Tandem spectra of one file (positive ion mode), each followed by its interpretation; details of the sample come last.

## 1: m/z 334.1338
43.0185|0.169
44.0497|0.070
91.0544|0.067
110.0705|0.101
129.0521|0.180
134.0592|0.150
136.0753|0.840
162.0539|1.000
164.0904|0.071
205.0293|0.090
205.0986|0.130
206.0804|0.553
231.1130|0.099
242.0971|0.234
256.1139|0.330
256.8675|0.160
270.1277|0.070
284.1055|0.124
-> Low-mass fragments fit 110.0705 C5H8N3+, 91.0544 C7H7+, 44.0497 C2H6N+.

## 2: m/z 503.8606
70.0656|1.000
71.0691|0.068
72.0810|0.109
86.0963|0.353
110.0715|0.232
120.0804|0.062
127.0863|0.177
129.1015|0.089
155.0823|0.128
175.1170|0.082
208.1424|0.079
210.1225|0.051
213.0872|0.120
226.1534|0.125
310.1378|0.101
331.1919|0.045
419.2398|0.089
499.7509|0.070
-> Low-mass fragments fit 127.0863 C6H11N2O+, 120.0804 C8H10N+, 86.0963 C5H12N+, 72.0810 C4H10N+, 70.0656 C4H8N+. Commonly read as 86.0963 (leucine or isoleucine immonium), 70.0656 (proline immonium), though other structures fit.

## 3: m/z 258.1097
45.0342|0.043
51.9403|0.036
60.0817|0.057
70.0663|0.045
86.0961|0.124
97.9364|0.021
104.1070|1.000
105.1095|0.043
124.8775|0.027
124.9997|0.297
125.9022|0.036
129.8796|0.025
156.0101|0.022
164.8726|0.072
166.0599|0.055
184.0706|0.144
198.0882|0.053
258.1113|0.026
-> Best ion formula, uncertain: C8H21NO6P+. This spectrum alone may not be enough to confirm it.
Peaks: 45.0342: C2H5O+; 86.0961: C5H12N+; 104.1070: C5H14NO+; 124.9997: C2H6O4P+; 198.0882: C6H17NO4P+ loss of C2H4O2; 258.1113: C8H21NO6P+ precursor

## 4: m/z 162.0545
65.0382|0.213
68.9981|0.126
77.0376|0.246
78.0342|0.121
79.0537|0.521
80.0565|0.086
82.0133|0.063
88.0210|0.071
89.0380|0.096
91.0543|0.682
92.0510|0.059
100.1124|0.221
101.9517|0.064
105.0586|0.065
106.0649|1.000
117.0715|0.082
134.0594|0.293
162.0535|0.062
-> Likely formula C9H7NO2 ([M+H]+, ion C9H8NO2+).
Peaks: 65.0382: C5H5+ loss of C4H3NO2; 77.0376: C6H5+ loss of C3H3NO2; 78.0342: C5H4N+ loss of C4H4O2; 79.0537: C6H7+ loss of C3HNO2; 89.0380: C7H5+ loss of C2H3NO2; 91.0543: C7H7+ loss of C2HNO2; 106.0649: C7H8N+ loss of C2O2; 134.0594: C8H8NO+ loss of CO; 162.0535: C9H8NO2+ precursor

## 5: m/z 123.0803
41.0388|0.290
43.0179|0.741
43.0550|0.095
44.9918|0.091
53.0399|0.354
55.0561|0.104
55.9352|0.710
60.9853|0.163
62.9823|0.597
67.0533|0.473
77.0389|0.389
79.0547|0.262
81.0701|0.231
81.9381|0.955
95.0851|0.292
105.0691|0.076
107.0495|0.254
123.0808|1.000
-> Likely formula C8H10O ([M+H]+, ion C8H11O+).
Peaks: 41.0388: C3H5+ loss of C5H6O; 43.0179: C2H3O+ loss of C6H8; 43.0550: C3H7+ loss of C5H4O; 67.0533: C5H7+ loss of C3H4O; 77.0389: C6H5+ loss of C2H6O; 79.0547: C6H7+ loss of C2H4O; 81.0701: C6H9+ loss of C2H2O; 95.0851: C7H11+ loss of CO; 105.0691: C8H9+ loss of H2O; 107.0495: C7H7O+ loss of CH4; 123.0808: C8H11O+ precursor

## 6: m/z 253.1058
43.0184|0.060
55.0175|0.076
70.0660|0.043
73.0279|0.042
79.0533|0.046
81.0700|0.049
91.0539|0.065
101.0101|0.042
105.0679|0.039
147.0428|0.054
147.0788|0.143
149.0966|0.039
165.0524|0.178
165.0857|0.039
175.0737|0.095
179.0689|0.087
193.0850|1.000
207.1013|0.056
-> Neutral losses: C2H4O2 to 193.0850. Low-mass fragments fit 91.0539 C7H7+, 55.0175 C3H3O+. Formula candidates: C13H17O5+, score 0.31.

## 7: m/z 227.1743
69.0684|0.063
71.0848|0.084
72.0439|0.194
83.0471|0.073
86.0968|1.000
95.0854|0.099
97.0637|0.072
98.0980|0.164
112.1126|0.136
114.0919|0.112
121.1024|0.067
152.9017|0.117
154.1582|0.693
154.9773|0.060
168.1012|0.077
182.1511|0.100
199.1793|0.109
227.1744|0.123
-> Best ion formula, uncertain: C12H23N2O2+. Class: Carboxylic acids and derivatives.
Peaks: 71.0848: C5H11+; 72.0439: C3H6NO+; 86.0968: C5H12N+; 95.0854: C7H11+; 97.0637: C6H9O+; 112.1126: C7H14N+; 114.0919: C6H12NO+; 154.1582: C10H20N+ loss of C2H3NO2; 168.1012: C9H14NO2+ loss of C3H9N; 199.1793: C11H23N2O+ loss of CO; 227.1744: C12H23N2O2+ precursor

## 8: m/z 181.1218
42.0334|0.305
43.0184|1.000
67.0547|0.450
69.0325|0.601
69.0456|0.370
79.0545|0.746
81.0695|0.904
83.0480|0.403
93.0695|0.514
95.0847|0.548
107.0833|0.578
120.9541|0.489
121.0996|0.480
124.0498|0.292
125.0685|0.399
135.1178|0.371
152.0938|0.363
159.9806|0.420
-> Tentatively Dihydroactinidiolide, CC1(C)CCCC2(C)OC(=O)C=C12 (C11H16O2, [M+H]+).

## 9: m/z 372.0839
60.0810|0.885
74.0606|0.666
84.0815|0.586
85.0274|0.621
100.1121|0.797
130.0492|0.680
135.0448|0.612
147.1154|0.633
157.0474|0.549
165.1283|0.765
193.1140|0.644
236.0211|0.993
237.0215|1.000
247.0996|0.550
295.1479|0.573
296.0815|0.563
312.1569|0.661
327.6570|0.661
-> Low-mass fragments fit 130.0492 C5H8NO3+, 100.1121 C6H14N+, 60.0810 C3H10N+.

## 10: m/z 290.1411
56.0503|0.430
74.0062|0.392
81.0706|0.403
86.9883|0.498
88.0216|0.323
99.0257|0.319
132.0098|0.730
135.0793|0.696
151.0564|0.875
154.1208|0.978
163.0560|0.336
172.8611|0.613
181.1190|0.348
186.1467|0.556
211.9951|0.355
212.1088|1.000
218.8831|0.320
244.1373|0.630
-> Unassigned.

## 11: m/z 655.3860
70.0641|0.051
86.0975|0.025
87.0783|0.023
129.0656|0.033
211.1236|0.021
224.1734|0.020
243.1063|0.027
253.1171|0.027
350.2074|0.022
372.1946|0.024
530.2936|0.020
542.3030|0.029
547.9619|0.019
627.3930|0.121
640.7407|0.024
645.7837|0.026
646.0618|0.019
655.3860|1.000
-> Low-mass fragments fit 129.0656 C5H9N2O2+.

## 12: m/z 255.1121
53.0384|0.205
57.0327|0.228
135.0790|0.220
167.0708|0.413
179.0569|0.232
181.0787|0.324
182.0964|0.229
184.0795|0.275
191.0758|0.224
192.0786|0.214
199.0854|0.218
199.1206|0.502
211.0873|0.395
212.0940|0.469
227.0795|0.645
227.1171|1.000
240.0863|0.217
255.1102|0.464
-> Likely formula C15H14N2O2 ([M+H]+, ion C15H15N2O2+).

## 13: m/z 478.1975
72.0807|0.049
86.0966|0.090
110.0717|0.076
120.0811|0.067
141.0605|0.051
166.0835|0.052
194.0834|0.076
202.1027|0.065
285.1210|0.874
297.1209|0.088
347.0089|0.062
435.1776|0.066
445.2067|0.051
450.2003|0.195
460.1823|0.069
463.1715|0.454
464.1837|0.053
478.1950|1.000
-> Low-mass fragments fit 120.0811 C8H10N+, 86.0966 C5H12N+, 72.0807 C4H10N+.

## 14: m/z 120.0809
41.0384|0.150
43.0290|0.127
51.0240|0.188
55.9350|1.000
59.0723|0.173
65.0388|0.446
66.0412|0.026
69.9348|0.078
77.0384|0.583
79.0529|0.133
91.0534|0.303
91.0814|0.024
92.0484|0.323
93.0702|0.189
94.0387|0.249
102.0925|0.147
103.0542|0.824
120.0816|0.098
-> Ion formula C8H10N+; adduct and structure open.
Peaks: 41.0384: C3H5+ loss of C5H5N; 65.0388: C5H5+ loss of C3H5N; 77.0384: C6H5+ loss of C2H5N; 91.0534: C7H7+ loss of CH3N; 92.0484: C6H6N+ loss of C2H4; 93.0702: C7H9+ loss of HCN; 103.0542: C8H7+ loss of NH3; 120.0816: C8H10N+ precursor

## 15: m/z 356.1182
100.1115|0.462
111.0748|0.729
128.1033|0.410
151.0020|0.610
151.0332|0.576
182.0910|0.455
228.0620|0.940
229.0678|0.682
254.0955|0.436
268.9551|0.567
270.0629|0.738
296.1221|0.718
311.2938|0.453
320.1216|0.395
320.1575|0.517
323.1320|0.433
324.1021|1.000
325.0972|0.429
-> Low-mass fragments fit 100.1115 C6H14N+.

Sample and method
Organism or sample type: Homo sapiens
MS platform: 6545 Q-TOF LC/MS
Project: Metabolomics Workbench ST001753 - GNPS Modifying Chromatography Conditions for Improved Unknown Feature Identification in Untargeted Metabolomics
Tags: GNPS
